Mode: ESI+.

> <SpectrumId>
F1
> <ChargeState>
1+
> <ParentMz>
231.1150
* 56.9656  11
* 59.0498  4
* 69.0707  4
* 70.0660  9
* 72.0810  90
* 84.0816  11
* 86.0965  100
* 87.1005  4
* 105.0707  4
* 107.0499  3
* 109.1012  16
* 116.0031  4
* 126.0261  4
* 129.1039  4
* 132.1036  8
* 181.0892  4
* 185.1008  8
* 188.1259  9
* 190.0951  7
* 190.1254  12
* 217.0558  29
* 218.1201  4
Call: Ion formula probably C10H19N2O2S+. The call may need more than this one scan. Retention 131 s.
Peak assignments: 109.1012: C8H13+; 86.0965: C5H12N+; 84.0816: C5H10N+; 72.0810: C4H10N+; 70.0660: C4H8N+; 69.0707: C5H9+

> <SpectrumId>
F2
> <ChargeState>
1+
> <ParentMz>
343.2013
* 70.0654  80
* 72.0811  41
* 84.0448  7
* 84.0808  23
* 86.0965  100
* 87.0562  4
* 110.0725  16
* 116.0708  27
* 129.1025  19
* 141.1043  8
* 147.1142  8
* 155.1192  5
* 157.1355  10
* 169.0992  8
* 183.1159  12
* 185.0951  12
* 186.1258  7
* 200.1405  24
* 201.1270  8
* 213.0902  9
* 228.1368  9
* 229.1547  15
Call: Tentative formulas, best first: C20H27N2O3+ (score 0.75, explains 86%). The first would be C20H26N2O3 as [M+H]+. If C20H27N2O3+: fragments: 229.1547 C11H21N2O3+, 228.1368 C15H18NO+, 213.0902 C14H13O2+, 201.1270 C14H17O+, 185.0951 C13H13O+, 183.1159 C14H15+, 129.1025 C6H13N2O+, 116.0708 C5H10NO2+, 87.0562 C3H7N2O+, 86.0965 C5H12N+, 84.0808 C5H10N+, 84.0448 C4H6NO+, 72.0811 C4H10N+, 70.0654 C4H8N+. Retention 98 s.

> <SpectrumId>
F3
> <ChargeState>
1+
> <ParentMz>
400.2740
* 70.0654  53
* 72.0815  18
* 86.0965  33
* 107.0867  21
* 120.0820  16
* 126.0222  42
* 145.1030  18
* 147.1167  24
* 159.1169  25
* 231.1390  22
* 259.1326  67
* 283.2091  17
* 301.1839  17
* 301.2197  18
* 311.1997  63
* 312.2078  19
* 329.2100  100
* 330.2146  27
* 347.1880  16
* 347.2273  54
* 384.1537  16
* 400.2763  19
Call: Fragments with one fitting formula: 159.1169 C12H15+, 147.1167 C11H15+, 86.0965 C5H12N+, 72.0815 C4H10N+, 70.0654 C4H8N+. Retention 180 s.

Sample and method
Organism or sample type: Mus musculus
Mass spectrometer: Q-Exactive
Preparation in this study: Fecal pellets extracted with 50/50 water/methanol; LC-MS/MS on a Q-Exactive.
Run details: time: collection 5; cage: 1; medium: high-fat diet; dose: 8 weeks; setting: In chamber; latitude and longitude as deposited: 32.84 N, 117.26 W; extract: 50/50 water/methanol; genotype: LDLR knockout; material: feces; treatment: intermittent hypoxia (IHH)
Dataset: Mouse Fecal Metabolites
Accession: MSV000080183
